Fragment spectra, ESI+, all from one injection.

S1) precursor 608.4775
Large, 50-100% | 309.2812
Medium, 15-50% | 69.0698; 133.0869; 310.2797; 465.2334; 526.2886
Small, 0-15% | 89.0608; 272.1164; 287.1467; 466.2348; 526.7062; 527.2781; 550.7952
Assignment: Ion formula C32H66NO9+; adduct and structure open. This scan alone may not settle the call. Retention 4.2 min.

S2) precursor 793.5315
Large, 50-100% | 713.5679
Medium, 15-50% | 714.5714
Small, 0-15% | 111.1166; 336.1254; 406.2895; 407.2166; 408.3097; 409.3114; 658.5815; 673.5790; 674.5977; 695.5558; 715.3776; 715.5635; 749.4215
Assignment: Neutral losses: SO3 to 713.5679. Small ions: 111.1166 C8H15+. Retention 4.4 min.

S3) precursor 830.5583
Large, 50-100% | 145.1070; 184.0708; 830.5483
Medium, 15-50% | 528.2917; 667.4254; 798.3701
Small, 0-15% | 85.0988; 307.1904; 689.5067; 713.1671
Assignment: Tentative composition C44H81NO11P+. This scan alone may not settle the call. Retention 4.4 min.

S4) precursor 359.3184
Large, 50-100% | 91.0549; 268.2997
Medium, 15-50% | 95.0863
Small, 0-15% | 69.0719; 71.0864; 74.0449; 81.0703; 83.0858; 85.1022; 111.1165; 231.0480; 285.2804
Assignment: A weak lead: MG 18:0, C21H42O4, [M+H]+. Retention 4.9 min.
Peak formulas, by exact mass: 285.2804 C18H37O2+; 111.1165 C8H15+; 95.0863 C7H11+; 91.0549 C7H7+; 83.0858 C6H11+; 81.0703 C6H9+

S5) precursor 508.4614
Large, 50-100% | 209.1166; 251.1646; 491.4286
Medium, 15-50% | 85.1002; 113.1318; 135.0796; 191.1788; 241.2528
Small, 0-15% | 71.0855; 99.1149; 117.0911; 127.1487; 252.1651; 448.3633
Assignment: Neutral losses: NH3 to 491.4286. Small ions: 127.1487 C9H19+, 113.1318 C8H17+, 85.1002 C6H13+, 71.0855 C5H11+. Retention 5.0 min.

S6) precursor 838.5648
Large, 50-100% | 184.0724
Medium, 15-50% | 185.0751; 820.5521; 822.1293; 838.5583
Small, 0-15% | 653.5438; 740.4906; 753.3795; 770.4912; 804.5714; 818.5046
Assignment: Tentative composition C46H81NO10P+. Retention 5.2 min.
Peak formulas, by exact mass: 838.5583 precursor; 820.5521 C46H79NO9P+; 770.4912 C41H73NO10P+; 184.0724 C5H15NO4P+

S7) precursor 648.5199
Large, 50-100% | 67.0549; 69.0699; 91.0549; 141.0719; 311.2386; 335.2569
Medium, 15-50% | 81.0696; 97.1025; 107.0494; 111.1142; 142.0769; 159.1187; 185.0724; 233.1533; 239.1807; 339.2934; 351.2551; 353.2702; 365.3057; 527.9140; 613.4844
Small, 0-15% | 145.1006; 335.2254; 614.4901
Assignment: Tentative composition C39H70NO6+. This scan alone may not settle the call. Retention 5.5 min.
Peak formulas, by exact mass: 613.4844 C39H65O5+; 365.3057 C23H41O3+; 351.2551 C24H33NO+•; 339.2934 C24H37N+•; 335.2569 C21H35O3+; 311.2386 C22H31O+; 239.1807 C18H23+; 233.1533 C15H21O2+; 145.1006 C11H13+; 107.0494 C7H7O+; 91.0549 C7H7+; 81.0696 C6H9+; 69.0699 C5H9+; 67.0549 C5H7+

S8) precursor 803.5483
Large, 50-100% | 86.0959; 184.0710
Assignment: Tentative composition C44H78NNaO8P+. The selected precursor is its M+1 isotope peak. Retention 6.2 min.

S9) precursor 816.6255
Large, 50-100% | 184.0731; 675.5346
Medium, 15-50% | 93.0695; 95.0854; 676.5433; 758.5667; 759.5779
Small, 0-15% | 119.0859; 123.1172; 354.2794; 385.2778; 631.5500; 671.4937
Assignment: Small ions: 119.0859 C9H11+, 95.0854 C7H11+, 93.0695 C7H9+. Retention 6.3 min.

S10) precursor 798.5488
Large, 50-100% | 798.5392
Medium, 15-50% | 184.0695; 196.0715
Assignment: Ion C42H82KNO8P+, likely [M+K]+ of C42H82NO8P; structure open. This scan alone may not settle the call. Retention 6.5 min.
Peak formulas, by exact mass: 798.5392 precursor; 196.0715 C10H12O4+•

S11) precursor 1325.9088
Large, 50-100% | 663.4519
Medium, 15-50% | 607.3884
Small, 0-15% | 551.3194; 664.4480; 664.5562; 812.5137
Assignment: Tentative composition C84H127O8P2+. This ion alone may not settle the call. Much of the strong signal is not assigned to this ion. Retention 6.6 min.

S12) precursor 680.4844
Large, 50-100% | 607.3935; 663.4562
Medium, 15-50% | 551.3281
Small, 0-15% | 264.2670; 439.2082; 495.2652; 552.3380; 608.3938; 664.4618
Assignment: Likely Tris(2,4-di-tert-butylphenyl)phosphate, CC(C)(C)c1ccc(OP(=O)(Oc2ccc(C(C)(C)C)cc2C(C)(C)C)Oc2ccc(C(C)(C)C)cc2C(C)(C)C)c(C(C)(C)C)c1 (C42H63O4P, [M+NH4]+). Likely class: Organic phosphoric acids and derivatives. Retention 6.6 min.
Peak formulas, by exact mass: 663.4562 C42H64O4P+; 607.3935 C38H56O4P+; 551.3281 C34H48O4P+; 495.2652 C30H40O4P+
Ranked candidates for C42H63O4P [M+NH4]+: 0.72 Tris(2,4-di-tert-butylphenyl)phosphate, CC(C)(C)c1ccc(OP(=O)(Oc2ccc(C(C)(C)C)cc2C(C)(C)C)Oc2ccc(C(C)(C)C)cc2C(C)(C)C)c(C(C)(C)C)c1; 0.04 tris(3,5-ditert-butylphenyl) phosphate, CC(C)(C)c1cc(OP(=O)(Oc2cc(C(C)(C)C)cc(C(C)(C)C)c2)Oc2cc(C(C)(C)C)cc(C(C)(C)C)c2)cc(C(C)(C)C)c1; 0.24 something else

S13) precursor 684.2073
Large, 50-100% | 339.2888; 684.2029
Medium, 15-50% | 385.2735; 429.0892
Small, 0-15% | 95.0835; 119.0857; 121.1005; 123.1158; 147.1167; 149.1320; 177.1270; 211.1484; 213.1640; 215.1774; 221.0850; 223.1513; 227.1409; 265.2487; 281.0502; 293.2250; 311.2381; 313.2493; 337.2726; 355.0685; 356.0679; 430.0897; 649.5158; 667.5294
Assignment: Likely siloxane background ion. This scan alone may not settle the call. Retention 6.6 min.

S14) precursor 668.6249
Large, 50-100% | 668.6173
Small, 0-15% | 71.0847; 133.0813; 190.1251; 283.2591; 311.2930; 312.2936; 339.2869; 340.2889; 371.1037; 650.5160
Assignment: Tentative composition C41H82NO5+. Retention 6.7 min.

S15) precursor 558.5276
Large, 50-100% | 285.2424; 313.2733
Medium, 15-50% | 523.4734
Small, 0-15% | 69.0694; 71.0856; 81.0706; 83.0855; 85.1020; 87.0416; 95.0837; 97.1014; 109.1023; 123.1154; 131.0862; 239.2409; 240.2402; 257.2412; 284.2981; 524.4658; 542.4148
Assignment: Small ions: 83.0855 C6H11+, 71.0856 C5H11+. Retention 6.7 min.

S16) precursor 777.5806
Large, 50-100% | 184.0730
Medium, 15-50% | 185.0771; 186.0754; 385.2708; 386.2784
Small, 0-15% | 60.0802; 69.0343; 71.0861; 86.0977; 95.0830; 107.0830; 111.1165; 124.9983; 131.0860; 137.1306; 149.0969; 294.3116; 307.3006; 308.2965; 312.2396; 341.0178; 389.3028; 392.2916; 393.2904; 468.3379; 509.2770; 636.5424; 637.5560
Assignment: Tentative composition C41H82N2O9P+. Retention 6.7 min.
Peak formulas, by exact mass: 392.2916 C20H43NO4P+; 184.0730 C5H15NO4P+; 131.0860 C10H11+; 71.0861 C5H11+

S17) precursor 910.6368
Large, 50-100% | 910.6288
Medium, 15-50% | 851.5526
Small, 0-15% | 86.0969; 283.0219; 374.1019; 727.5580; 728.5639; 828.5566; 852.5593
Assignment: Ion C52H90NNaO8P+, likely [M+Na]+ of C52H90NO8P; structure open. Likely class: Glycerophospholipids. Retention 6.7 min.
Peak formulas, by exact mass: 910.6288 precursor; 852.5593 C49H82NaO8P+•; 851.5526 C49H81NaO8P+; 86.0969 C5H12N+

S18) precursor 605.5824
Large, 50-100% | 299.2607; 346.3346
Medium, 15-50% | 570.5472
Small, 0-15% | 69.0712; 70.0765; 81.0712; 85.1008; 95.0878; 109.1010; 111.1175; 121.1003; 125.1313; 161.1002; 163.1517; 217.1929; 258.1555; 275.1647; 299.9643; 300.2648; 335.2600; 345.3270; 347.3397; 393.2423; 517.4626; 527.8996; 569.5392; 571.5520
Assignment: Small ions: 125.1313 C9H17+, 121.1003 C9H13+, 111.1175 C8H15+, 109.1010 C8H13+. Retention 6.8 min.

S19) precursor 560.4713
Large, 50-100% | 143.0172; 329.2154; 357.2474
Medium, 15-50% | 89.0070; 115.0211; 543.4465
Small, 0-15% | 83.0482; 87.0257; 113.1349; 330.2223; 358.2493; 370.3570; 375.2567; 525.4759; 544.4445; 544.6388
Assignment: Tentative composition C32H66NO4S+. This scan alone may not settle the call. Retention 6.8 min.

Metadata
MS platform: 6560 Q-TOF LC/MS
Study design: Untargeted LC-HRMS lipidomics platform applied to zebrafish liver tissue.
Preparation in this study: Lipid extraction of zebrafish liver; LC-MS/MS on an Agilent 6560 ion mobility Q-TOF, MS2 acquisition of pooled QC samples.
Run type: pooled QC
Dataset: Lipidomics of zebrafish liver tissues
Accession: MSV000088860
